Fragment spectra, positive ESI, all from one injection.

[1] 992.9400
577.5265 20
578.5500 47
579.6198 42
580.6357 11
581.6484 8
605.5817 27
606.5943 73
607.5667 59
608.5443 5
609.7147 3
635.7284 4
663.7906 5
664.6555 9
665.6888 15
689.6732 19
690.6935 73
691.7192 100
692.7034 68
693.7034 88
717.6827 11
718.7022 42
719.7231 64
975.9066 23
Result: Ion formula probably C63H124NO6+. What was isolated is the M+2 isotope of that ion. Elutes at 75.1 min.

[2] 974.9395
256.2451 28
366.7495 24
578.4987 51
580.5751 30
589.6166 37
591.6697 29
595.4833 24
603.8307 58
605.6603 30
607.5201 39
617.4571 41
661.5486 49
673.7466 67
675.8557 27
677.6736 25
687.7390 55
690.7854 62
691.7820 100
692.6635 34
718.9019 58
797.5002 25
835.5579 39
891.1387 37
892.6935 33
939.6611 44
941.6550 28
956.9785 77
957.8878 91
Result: Ion formula probably C63H124NO5+. This scan alone may not settle the call. Elutes at 75.2 min.

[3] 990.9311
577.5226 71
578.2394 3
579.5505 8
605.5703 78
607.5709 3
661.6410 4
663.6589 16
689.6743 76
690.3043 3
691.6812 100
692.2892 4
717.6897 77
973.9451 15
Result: Ion formula probably C63H124NO6+. This scan alone may not settle the call. Estimated probability 0.89. Elutes at 75.1 min.
Annotated peaks: 663.6589 C44H87O3+ | 689.6743 C46H89O3+

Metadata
Organism: Homo sapiens
Acquired on: LTQ Orbitrap Velos
Preparation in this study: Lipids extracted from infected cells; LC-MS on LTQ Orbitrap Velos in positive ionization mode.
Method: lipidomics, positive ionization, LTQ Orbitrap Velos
Treatment: icSARS-CoV infection
Dose: MOI 5
Strain: 2B4
Material: cells
Time: 12 h post-infection
Dataset: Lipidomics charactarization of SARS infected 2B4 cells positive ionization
Keywords: proteomics
